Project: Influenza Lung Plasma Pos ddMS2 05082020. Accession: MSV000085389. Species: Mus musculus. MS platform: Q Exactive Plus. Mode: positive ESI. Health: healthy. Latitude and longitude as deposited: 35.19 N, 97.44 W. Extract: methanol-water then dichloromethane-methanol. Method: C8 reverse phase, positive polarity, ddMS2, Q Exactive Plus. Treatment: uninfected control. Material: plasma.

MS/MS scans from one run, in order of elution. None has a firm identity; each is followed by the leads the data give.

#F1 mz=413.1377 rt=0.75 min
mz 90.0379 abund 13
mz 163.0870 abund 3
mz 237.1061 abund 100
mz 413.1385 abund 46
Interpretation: Ion C18H25N2O7S+, likely [M+H]+ of C18H24N2O7S; structure open. Likely class: Organooxygen compounds. Confidence 0.78.
Ranked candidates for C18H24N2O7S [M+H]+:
Cc1cc(OC2OC(C(=O)O)C(O)C(O)C2O)cc(C)c1NC1=NCCCS1 28%
Cc1ccc(OC2OC(C(=O)O)C(O)C(O)C2O)c(C)c1NC1=NCCCS1 26%
other 46%
Assigned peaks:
413.1385: C18H25N2O7S+ precursor
237.1061: C12H17N2OS+
90.0379: C3H8NS+

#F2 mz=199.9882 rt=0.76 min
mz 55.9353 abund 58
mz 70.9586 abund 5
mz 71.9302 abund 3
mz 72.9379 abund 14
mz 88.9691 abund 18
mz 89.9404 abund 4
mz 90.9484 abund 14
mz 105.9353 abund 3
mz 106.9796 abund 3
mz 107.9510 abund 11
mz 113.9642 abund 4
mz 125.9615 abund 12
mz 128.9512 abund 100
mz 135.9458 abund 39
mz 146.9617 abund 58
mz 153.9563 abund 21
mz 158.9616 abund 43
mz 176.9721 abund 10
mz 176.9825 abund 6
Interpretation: Reads as inorganic or metal-containing ion. Confidence 0.80.

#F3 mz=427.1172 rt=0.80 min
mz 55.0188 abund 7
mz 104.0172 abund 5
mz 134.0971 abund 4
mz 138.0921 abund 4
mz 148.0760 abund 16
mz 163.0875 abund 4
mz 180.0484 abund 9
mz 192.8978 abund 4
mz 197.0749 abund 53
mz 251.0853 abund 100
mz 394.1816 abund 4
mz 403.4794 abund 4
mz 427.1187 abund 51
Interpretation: Ranked ion formulas (unconfirmed): C18H23N2O8S+, score 0.72. If right, neutral C18H22N2O8S, [M+H]+. Under C18H23N2O8S+: assigned ions: 251.0853 C12H15N2O2S+, 197.0749 C9H13N2OS+, 180.0484 C9H10NOS+, 163.0875 C9H11N2O+, 148.0760 C9H10NO+, 104.0172 C3H6NOS+, 55.0188 C3H3O+.

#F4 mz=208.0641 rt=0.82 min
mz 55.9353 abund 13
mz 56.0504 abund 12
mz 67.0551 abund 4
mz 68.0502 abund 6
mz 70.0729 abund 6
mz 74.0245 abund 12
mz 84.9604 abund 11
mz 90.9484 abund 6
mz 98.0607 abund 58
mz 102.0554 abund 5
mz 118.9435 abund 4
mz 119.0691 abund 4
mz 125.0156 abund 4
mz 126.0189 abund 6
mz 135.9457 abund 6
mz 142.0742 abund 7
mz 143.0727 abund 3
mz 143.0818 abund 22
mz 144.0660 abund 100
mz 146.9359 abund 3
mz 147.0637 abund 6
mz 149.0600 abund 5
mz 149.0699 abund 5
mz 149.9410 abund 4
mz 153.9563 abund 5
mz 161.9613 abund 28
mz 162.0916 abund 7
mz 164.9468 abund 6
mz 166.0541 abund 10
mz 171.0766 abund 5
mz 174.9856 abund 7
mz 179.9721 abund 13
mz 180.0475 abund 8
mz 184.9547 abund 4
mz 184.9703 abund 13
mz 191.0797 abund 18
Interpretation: Ion C7H14NO4S+, likely [M+H]+ of C7H13NO4S; structure open. Likely class: Carboxylic acids and derivatives. Confidence 0.87.
Ranked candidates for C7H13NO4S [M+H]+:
N-Acetylmethionine sulfoxide, CC(=O)NC(CCS(C)=O)C(=O)O 39%
other 61%
Assigned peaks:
166.0541: C5H12NO3S+ loss of C2H2O
144.0660: C6H10NO3+ loss of CH4OS
126.0189: C5H4NO3+ loss of C2H10OS
102.0554: C4H8NO2+
98.0607: C5H8NO+
74.0245: C2H4NO2+
68.0502: C4H6N+
56.0504: C3H6N+

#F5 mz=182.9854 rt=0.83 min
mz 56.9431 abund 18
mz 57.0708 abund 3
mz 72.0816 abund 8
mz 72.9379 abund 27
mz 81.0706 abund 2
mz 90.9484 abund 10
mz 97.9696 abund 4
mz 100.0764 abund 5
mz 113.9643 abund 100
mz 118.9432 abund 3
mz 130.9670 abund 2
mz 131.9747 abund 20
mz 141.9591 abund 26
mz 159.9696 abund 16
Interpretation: Reads as inorganic or metal-containing ion. Confidence 0.80.

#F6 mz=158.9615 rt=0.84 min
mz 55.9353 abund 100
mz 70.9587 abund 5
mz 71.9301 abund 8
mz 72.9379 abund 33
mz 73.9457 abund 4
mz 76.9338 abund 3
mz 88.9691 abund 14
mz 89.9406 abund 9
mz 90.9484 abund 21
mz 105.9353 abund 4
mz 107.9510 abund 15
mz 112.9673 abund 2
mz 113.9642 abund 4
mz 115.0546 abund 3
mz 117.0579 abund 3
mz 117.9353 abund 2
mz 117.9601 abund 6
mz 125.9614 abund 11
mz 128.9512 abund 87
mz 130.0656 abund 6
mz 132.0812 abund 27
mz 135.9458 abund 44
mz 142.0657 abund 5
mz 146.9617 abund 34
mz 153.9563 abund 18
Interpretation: Reads as inorganic or metal-containing ion. Confidence 0.80.

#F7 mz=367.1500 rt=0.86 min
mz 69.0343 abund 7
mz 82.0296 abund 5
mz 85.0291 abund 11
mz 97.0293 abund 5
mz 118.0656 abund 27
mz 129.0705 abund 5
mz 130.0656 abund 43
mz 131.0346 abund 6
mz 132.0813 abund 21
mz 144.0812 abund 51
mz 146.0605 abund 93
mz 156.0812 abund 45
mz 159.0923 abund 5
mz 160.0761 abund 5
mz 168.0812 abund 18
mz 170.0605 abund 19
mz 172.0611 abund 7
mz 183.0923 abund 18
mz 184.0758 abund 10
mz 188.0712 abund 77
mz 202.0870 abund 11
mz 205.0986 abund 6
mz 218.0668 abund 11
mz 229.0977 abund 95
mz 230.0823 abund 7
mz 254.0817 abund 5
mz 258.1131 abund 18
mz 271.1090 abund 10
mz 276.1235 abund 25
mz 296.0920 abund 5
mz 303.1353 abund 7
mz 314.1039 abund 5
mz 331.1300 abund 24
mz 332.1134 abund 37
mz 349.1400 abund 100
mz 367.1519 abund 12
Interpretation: [M+H]+ of C17H22N2O7; best candidate, uncertain: 1-beta-D-Glucopyranosyl-L-tryptophan, NC(Cc1cn(C2OC(CO)C(O)C(O)C2O)c2ccccc12)C(=O)O. Likely class: Nucleoside and nucleotide analogues. Confidence 0.70.
Ranked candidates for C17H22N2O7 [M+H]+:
1-beta-D-Glucopyranosyl-L-tryptophan, NC(Cc1cn(C2OC(CO)C(O)C(O)C2O)c2ccccc12)C(=O)O 70%
Tryptophan 2-C-mannoside, NC(Cc1c(C2OC(CO)C(O)C(O)C2O)[nH]c2ccccc12)C(=O)O 9%
other 21%
Assigned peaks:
367.1519: C17H23N2O7+ precursor
349.1400: C17H21N2O6+ loss of H2O
332.1134: C17H18NO6+ loss of H2O + NH3
331.1300: C17H19N2O5+ loss of 2 H2O
314.1039: C17H16NO5+ loss of 2 H2O + NH3
303.1353: C16H19N2O4+ loss of CH2O2 + H2O
276.1235: C15H18NO4+ loss of C2H5NO3
271.1090: C15H15N2O3+ loss of C2H8O4
258.1131: C15H16NO3+
254.0817: C15H12NO3+
230.0823: C13H12NO3+
229.0977: C13H13N2O2+
218.0668: C8H12NO6+
205.0986: C11H13N2O2+
202.0870: C12H12NO2+
188.0712: C11H10NO2+
184.0758: C12H10NO+
183.0923: C12H11N2+
172.0611: C7H10NO4+
170.0605: C11H8NO+
168.0812: C12H10N+
160.0761: C10H10NO+
159.0923: C10H11N2+
156.0812: C11H10N+
146.0605: C9H8NO+
144.0812: C10H10N+
132.0813: C9H10N+
131.0346: C5H7O4+
130.0656: C9H8N+
129.0705: C10H9+
118.0656: C8H8N+
97.0293: C5H5O2+
85.0291: C4H5O2+
82.0296: C4H4NO+
69.0343: C4H5O+

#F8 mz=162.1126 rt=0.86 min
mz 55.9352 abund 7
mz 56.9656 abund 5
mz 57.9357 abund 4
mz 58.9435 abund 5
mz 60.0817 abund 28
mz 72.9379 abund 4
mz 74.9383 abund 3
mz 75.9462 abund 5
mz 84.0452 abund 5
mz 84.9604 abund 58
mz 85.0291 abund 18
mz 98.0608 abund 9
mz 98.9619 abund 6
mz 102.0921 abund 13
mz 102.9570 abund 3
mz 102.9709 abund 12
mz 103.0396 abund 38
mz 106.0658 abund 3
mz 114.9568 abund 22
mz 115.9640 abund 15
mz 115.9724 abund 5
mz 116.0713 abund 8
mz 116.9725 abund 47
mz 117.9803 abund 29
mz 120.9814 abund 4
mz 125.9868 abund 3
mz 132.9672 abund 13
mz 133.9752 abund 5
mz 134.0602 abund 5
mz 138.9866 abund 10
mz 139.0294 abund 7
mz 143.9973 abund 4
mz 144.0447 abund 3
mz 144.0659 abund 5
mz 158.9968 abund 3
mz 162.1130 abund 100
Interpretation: Ion formula C7H16NO3+; adduct and structure open.

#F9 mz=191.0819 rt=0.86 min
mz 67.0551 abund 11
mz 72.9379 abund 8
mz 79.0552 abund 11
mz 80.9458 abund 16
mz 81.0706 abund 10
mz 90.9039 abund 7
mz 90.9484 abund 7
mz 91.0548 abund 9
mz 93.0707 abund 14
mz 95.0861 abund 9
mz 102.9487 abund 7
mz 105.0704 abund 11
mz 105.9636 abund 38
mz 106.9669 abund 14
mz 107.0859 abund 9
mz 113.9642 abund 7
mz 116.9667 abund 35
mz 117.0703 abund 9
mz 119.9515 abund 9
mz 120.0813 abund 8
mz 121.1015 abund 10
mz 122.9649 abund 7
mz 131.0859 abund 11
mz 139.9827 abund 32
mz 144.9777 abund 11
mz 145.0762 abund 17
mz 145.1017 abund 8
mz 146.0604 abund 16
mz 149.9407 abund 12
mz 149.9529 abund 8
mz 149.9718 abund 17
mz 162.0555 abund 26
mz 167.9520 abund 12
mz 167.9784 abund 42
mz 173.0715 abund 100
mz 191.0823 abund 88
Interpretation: Ion C10H11N2O2+, likely [M+H]+ of C10H10N2O2; structure open.

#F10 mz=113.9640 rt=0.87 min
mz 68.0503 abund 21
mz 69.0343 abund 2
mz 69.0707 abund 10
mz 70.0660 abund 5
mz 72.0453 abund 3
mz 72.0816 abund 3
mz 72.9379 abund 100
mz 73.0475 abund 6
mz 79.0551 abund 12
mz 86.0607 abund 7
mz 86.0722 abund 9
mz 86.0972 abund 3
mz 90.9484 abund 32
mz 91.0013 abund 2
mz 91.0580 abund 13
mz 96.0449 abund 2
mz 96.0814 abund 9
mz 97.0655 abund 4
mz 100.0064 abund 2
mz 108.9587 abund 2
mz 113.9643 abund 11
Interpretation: Probably not a sample metabolite as such: iron adduct ion, FeC2H4NO+. Confidence 0.97.

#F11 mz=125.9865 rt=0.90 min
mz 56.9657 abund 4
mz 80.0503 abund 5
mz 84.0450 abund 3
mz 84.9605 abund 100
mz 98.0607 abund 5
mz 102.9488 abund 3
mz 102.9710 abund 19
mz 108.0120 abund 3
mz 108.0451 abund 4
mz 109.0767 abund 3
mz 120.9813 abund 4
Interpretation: Probably not a sample metabolite as such: calcium adduct ion, CaC3H4NO2+. Confidence 0.65.

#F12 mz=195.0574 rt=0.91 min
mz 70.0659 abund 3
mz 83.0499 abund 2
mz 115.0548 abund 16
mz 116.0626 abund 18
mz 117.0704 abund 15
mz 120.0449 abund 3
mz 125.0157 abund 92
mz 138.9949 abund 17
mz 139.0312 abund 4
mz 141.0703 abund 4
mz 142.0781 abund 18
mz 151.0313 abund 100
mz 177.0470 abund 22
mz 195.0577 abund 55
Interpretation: Best ion formula, uncertain: C11H12ClO+. Confidence 0.68.
Assigned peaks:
195.0577: C11H12ClO+ precursor
177.0470: C11H10Cl+ loss of H2O
151.0313: C9H8Cl+ loss of C2H4O
142.0781: C11H10+•
138.9949: C7H4ClO+ loss of C4H8
125.0157: C7H6Cl+ loss of C4H6O
117.0704: C9H9+ loss of C2H3ClO
116.0626: C9H8+•
115.0548: C9H7+ loss of C2H5ClO

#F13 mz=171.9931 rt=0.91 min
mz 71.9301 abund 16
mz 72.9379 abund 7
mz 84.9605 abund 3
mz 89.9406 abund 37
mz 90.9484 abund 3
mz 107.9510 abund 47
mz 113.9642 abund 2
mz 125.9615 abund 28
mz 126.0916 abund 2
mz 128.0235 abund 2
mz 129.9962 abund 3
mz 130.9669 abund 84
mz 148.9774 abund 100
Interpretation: Reads as inorganic or metal-containing ion. Confidence 0.80.

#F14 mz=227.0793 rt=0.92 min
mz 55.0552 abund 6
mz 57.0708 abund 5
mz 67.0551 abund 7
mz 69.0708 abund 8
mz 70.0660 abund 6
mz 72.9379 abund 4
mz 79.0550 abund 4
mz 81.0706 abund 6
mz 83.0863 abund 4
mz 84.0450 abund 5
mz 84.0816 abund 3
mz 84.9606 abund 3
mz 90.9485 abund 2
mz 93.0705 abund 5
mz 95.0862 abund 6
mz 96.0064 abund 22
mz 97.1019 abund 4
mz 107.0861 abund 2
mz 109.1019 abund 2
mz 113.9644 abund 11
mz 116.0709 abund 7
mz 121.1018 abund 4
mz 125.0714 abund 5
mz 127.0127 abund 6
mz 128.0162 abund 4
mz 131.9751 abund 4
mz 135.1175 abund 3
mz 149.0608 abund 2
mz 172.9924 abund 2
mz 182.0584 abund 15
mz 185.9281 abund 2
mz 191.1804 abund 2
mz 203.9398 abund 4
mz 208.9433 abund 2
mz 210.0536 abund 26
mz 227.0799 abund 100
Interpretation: [M+Na]+ of C11H12N2O2, probably Tryptophan, NC(Cc1c[nH]c2ccccc12)C(=O)O. Confidence 0.75.
Ranked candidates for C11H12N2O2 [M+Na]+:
Tryptophan, NC(Cc1c[nH]c2ccccc12)C(=O)O 75%
other 25%
Assigned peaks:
227.0799: C11H12N2NaO2+ precursor
210.0536: C11H9NNaO2+ loss of NH3
182.0584: C10H9NNaO+ loss of CH3NO
149.0608: C9H9O2+ loss of C2H3N2Na
125.0714: C6H9N2O+
116.0709: C5H10NO2+
107.0861: C8H11+
96.0064: C2H3NNaO2+
95.0862: C7H11+
93.0705: C7H9+
84.0816: C5H10N+
84.0450: C4H6NO+
81.0706: C6H9+
79.0550: C6H7+
70.0660: C4H8N+
69.0708: C5H9+
67.0551: C5H7+
57.0708: C4H9+
55.0552: C4H7+

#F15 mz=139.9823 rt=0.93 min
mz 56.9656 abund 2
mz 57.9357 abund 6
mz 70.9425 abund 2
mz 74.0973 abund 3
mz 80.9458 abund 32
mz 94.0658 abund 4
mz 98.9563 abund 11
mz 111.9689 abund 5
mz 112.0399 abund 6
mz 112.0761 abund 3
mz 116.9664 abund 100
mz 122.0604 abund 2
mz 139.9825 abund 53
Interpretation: Reads as inorganic or metal-containing ion. Confidence 0.80.

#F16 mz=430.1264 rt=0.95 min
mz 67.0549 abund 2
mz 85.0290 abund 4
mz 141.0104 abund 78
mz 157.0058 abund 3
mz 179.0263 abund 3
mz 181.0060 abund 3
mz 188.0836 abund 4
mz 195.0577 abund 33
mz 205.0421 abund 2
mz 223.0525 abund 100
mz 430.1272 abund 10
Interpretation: Ranked ion formulas (unconfirmed): C19H25ClNO8+, score 0.23.
